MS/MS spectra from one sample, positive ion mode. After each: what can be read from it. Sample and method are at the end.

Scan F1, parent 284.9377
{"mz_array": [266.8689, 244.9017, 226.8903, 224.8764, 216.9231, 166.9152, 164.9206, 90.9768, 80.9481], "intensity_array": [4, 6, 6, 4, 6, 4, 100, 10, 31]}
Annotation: Reads as inorganic or metal-containing ion. Confidence 0.80. Retention 0.6 min.

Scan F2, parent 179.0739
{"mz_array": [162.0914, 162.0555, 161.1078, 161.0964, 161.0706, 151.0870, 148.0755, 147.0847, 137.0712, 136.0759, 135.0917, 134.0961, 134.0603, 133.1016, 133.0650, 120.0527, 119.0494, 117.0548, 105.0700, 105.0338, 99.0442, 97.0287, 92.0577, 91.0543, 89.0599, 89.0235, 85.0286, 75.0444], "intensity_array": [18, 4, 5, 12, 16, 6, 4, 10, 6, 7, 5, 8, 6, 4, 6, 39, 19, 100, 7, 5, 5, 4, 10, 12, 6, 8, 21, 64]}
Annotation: Small ions: 117.0548 C5H9O3+, 89.0599 C4H9O2+, 89.0235 C3H5O3+, 75.0444 C3H7O2+. Retention 0.7 min.

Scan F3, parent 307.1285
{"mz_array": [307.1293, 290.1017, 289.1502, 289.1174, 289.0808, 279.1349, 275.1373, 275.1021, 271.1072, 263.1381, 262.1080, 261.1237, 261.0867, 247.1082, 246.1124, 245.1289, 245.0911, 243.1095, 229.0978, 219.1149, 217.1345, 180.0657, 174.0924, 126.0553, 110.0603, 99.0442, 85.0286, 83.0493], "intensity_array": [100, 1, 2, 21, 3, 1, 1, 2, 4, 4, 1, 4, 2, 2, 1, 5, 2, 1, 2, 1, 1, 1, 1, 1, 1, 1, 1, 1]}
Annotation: The ion is C15H19N2O5+. Retention 0.7 min.

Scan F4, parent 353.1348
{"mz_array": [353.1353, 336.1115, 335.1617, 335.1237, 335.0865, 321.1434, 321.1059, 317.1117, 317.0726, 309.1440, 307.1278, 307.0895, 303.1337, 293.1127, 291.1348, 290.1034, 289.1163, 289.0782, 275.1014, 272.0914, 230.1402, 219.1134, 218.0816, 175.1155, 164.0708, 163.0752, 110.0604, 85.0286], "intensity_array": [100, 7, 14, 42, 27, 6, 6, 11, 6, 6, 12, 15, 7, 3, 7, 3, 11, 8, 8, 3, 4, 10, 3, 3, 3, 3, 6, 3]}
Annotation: Mass differences fit H2O to 335.1237. Small ions: 110.0604 C6H8NO+, 85.0286 C4H5O2+. Retention 0.7 min.

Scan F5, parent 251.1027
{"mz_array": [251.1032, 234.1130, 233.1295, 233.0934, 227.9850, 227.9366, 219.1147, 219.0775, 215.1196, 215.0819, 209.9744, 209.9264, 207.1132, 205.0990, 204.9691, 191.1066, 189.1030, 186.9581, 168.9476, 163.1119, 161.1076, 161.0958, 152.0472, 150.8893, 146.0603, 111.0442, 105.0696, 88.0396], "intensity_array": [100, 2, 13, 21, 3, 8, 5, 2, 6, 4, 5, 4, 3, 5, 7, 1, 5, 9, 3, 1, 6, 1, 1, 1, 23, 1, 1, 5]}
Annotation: The ion is C12H15N2O4+. This scan alone may not settle the call. Retention 0.8 min.

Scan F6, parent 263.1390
{"mz_array": [263.1398, 246.1128, 245.1520, 245.1287, 245.0926, 231.1138, 203.1062, 184.8058, 159.1171, 157.1015, 134.9998, 133.1017, 131.0856, 123.0802, 121.1016, 111.0449, 97.0276, 93.0636, 83.0489], "intensity_array": [100, 3, 3, 10, 7, 2, 4, 2, 3, 3, 2, 2, 3, 3, 2, 3, 2, 2, 2], "ion": ["precursor", "C14H16NO3+ (NH3 lost)", "", "C14H17N2O2+ (H2O lost)", "", "C13H15N2O2+ (CH4O lost)", "C13H15O2+ (CH4N2O lost)", "", "C12H15+ (C2H4N2O3 lost)", "C12H13+ (C2H6N2O3 lost)", "", "C10H13+ (C4H6N2O3 lost)", "C10H11+ (C4H8N2O3 lost)", "C8H11O+ (C6H8N2O2 lost)", "C9H13+ (C5H6N2O3 lost)", "C6H7O2+ (C8H12N2O lost)", "C5H5O2+ (C9H14N2O lost)", "", "C5H7O+ (C9H12N2O2 lost)"]}
Annotation: Best ion formula, uncertain: C14H19N2O3+. Confidence 0.68. Retention 0.8 min.

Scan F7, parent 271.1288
{"mz_array": [271.1297, 254.0651, 253.1194, 253.0857, 226.0723, 225.1245, 225.0899, 211.1081, 211.0733, 210.0769, 208.0609, 183.0767, 181.0977, 180.0659, 179.0831, 179.0691, 155.0818, 152.0705, 151.0750, 128.0708, 126.0550, 121.0649, 112.0760, 110.0602, 109.0650, 105.0700, 98.0600, 83.0494], "intensity_array": [100, 2, 8, 7, 3, 10, 7, 1, 1, 2, 2, 2, 2, 2, 1, 1, 3, 1, 2, 4, 2, 1, 1, 2, 2, 4, 1, 2], "ion": ["precursor", "", "C12H17N2O4+ (H2O lost)", "", "C10H12NO5+ (C2H7N lost)", "C11H17N2O3+ (CH2O2 lost)", "", "C10H15N2O3+ (C2H4O2 lost)", "", "C10H12NO4+ (C2H7NO lost)", "C10H10NO4+ (C2H9NO lost)", "C8H11N2O3+ (C4H8O2 lost)", "C9H13N2O2+ (C3H6O3 lost)", "C9H10NO3+ (C3H9NO2 lost)", "", "", "C7H11N2O2+ (C5H8O3 lost)", "C8H10NO2+ (C4H9NO3 lost)", "C9H11O2+ (C3H8N2O3 lost)", "C6H10NO2+ (C6H9NO3 lost)", "C6H8NO2+ (C6H11NO3 lost)", "C8H9O+ (C4H10N2O4 lost)", "C6H10NO+ (C6H9NO4 lost)", "C6H8NO+ (C6H11NO4 lost)", "C7H9O+ (C5H10N2O4 lost)", "C8H9+ (C4H10N2O5 lost)", "C5H8NO+ (C7H11NO4 lost)", "C5H7O+ (C7H12N2O4 lost)"]}
Annotation: Best ion formula, uncertain: C12H19N2O5+. Confidence 0.90. Retention 0.9 min.

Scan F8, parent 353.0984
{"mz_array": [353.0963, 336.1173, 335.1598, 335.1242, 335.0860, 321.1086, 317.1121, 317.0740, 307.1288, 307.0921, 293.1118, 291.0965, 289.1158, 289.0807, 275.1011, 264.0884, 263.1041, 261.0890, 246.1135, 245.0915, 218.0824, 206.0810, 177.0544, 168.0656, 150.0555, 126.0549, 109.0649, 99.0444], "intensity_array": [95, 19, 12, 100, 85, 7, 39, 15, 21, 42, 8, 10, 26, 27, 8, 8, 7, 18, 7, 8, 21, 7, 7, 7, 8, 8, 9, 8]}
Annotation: Mass differences fit CH2O2 to 307.0921. Small ions: 126.0549 C6H8NO2+, 109.0649 C7H9O+, 99.0444 C5H7O2+. Retention 1.1 min.

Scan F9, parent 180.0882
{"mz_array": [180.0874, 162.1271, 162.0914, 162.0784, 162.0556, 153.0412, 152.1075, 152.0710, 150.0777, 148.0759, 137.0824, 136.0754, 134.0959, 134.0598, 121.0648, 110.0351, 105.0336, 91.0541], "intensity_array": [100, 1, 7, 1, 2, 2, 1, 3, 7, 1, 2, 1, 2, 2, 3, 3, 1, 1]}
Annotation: C7H10N5O+; most likely C7H9N5O as [M+H]+. No structure assigned. Retention 1.1 min.

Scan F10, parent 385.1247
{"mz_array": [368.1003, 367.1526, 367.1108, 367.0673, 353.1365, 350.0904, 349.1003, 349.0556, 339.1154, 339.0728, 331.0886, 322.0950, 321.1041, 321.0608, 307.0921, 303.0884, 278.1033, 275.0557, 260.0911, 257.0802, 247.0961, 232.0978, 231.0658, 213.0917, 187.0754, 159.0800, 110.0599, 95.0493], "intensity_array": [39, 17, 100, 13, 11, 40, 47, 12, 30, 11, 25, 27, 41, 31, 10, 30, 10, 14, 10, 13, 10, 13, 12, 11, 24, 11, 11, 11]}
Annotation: Small ions: 95.0493 C6H7O+. Retention 1.3 min.

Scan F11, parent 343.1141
{"mz_array": [343.1151, 326.1254, 326.0887, 325.1407, 325.1018, 308.1136, 308.0763, 307.1280, 307.0909, 297.1400, 297.1075, 283.0930, 281.1117, 280.0813, 279.0938, 269.1115, 262.1077, 261.0764, 236.0932, 233.0822, 208.0979, 191.0697, 189.0914, 187.0756, 175.0752, 173.0973, 163.0752, 105.0333], "intensity_array": [45, 16, 34, 37, 100, 12, 32, 13, 40, 20, 51, 12, 15, 30, 34, 13, 12, 37, 15, 33, 13, 29, 14, 13, 15, 12, 50, 15], "ion": ["precursor", "", "C14H16NO8+ (NH3 lost)", "", "", "", "C14H14NO7+ (H2O + NH3 lost)", "", "", "", "C13H17N2O6+ (CH2O2 lost)", "C12H15N2O6+ (C2H4O2 lost)", "", "C13H14NO6+ (CH5NO2 lost)", "", "", "", "", "", "C13H13O4+ (CH6N2O4 lost)", "C11H14NO3+ (C3H5NO5 lost)", "C11H11O3+ (C3H8N2O5 lost)", "C12H13O2+ (C2H6N2O6 lost)", "C12H11O2+ (C2H8N2O6 lost)", "C11H11O2+ (C3H8N2O6 lost)", "C12H13O+ (C2H6N2O7 lost)", "C10H11O2+ (C4H8N2O6 lost)", "C7H5O+"]}
Annotation: Best ion formula, uncertain: C14H19N2O8+. Another ion of the same compound would help confirm this. Confidence 0.86. Retention 1.3 min.

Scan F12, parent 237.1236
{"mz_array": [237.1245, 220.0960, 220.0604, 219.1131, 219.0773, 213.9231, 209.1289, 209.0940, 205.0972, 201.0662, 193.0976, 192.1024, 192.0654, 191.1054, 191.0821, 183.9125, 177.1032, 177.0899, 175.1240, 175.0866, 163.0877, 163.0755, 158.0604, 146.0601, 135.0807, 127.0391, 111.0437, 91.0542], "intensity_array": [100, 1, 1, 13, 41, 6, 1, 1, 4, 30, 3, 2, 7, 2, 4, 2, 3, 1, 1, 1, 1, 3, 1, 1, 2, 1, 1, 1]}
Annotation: Best ion formula, uncertain: C12H17N2O3+. Retention 1.4 min.

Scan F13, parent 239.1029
{"mz_array": [239.1032, 222.0760, 221.1301, 221.0944, 221.0594, 207.0771, 203.0816, 194.0820, 193.1000, 189.0663, 179.1055, 179.0820, 165.0549, 163.0755, 151.0757, 150.0917, 147.0807, 139.0392, 137.0599, 133.0859, 129.0548, 111.0442, 109.0652, 107.0857, 105.0336, 99.0442, 93.0702, 89.0599], "intensity_array": [100, 8, 17, 32, 4, 11, 6, 3, 12, 3, 4, 7, 3, 8, 6, 3, 3, 9, 6, 10, 8, 7, 3, 6, 8, 3, 4, 18], "ion": ["precursor", "C11H12NO4+ (NH3 lost)", "", "", "", "C10H11N2O3+ (CH4O lost)", "C11H11N2O2+ (2 H2O lost)", "C10H12NO3+ (CH3NO lost)", "", "C10H9N2O2+ (CH6O2 lost)", "", "C9H11N2O2+ (C2H4O2 lost)", "C9H9O3+ (C2H6N2O lost)", "C10H11O2+ (CH4N2O2 lost)", "C9H11O2+ (C2H4N2O2 lost)", "C9H12NO+ (C2H3NO3 lost)", "C10H11O+ (CH4N2O3 lost)", "C7H7O3+ (C4H8N2O lost)", "C8H9O2+ (C3H6N2O2 lost)", "", "C6H9O3+ (C5H6N2O lost)", "C6H7O2+ (C5H8N2O2 lost)", "C7H9O+ (C4H6N2O3 lost)", "C8H11+ (C3H4N2O4 lost)", "C7H5O+ (C4H10N2O3 lost)", "C5H7O2+ (C6H8N2O2 lost)", "C7H9+ (C4H6N2O4 lost)", "C4H9O2+ (C7H6N2O2 lost)"]}
Annotation: Best ion formula, uncertain: C11H15N2O4+. Confidence 0.86. Retention 1.5 min.
Possible structures for C11H14N2O4 [M+H]+ (probability): 4-AHCP, NC(CC1=CCCCc2o[nH]c(=O)c21)C(=O)O (0.16); none of these (0.84)

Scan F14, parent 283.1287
{"mz_array": [283.1300, 266.1027, 266.0673, 265.1189, 265.0816, 251.1039, 251.0685, 248.0898, 247.1072, 237.1283, 237.0866, 221.1285, 221.0928, 220.0979, 219.0658, 209.0933, 204.1031, 194.0812, 193.0982, 191.0704, 177.0551, 176.1074, 166.0862, 163.0756, 137.0461, 113.0349, 111.0441, 107.0856], "intensity_array": [100, 7, 2, 26, 10, 2, 2, 4, 6, 9, 6, 3, 5, 3, 2, 2, 2, 3, 2, 2, 2, 3, 2, 2, 8, 4, 2, 2], "ion": ["precursor", "C13H16NO5+ (NH3 lost)", "", "C13H17N2O4+ (H2O lost)", "", "C12H15N2O4+ (CH4O lost)", "", "", "C13H15N2O3+ (2 H2O lost)", "", "C11H13N2O4+ (C2H6O lost)", "C12H17N2O2+ (CH2O3 lost)", "C11H13N2O3+ (C2H6O2 lost)", "C12H14NO3+ (CH5NO2 lost)", "C12H11O4+ (CH8N2O lost)", "C10H13N2O3+ (C3H6O2 lost)", "C12H14NO2+ (CH5NO3 lost)", "C10H12NO3+ (C3H7NO2 lost)", "C10H13N2O2+ (C3H6O3 lost)", "C11H11O3+ (C2H8N2O2 lost)", "C10H9O3+ (C3H10N2O2 lost)", "C11H14NO+ (C2H5NO4 lost)", "C9H12NO2+ (C4H7NO3 lost)", "C10H11O2+ (C3H8N2O3 lost)", "", "C4H5N2O2+ (C9H14O3 lost)", "C6H7O2+ (C7H12N2O3 lost)", "C8H11+ (C5H8N2O5 lost)"]}
Annotation: C13H19N2O5+; most likely C13H18N2O5 as [M+H]+. No structure assigned. Confidence 0.81. Retention 1.5 min.

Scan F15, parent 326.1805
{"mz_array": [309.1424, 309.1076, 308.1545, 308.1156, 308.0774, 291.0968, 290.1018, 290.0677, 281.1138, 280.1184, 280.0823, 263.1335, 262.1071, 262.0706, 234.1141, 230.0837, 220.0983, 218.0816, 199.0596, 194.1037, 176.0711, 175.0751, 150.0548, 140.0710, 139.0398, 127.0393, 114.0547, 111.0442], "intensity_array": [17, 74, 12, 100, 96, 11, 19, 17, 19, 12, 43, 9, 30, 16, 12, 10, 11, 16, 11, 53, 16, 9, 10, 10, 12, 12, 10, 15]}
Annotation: Small ions: 140.0710 C7H10NO2+, 139.0398 C7H7O3+, 127.0393 C6H7O3+, 114.0547 C5H8NO2+, 111.0442 C6H7O2+. Retention 1.7 min.

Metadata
Source given for the study: environmental samples
Instrument: Q-Exactive
Preparation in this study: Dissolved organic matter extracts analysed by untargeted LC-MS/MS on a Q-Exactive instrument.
Sample: method: Q-Exactive LC-MS/MS; material: seawater dissolved organic matter extract
Data set: DOM Scripps Pier - 02162016
Keywords: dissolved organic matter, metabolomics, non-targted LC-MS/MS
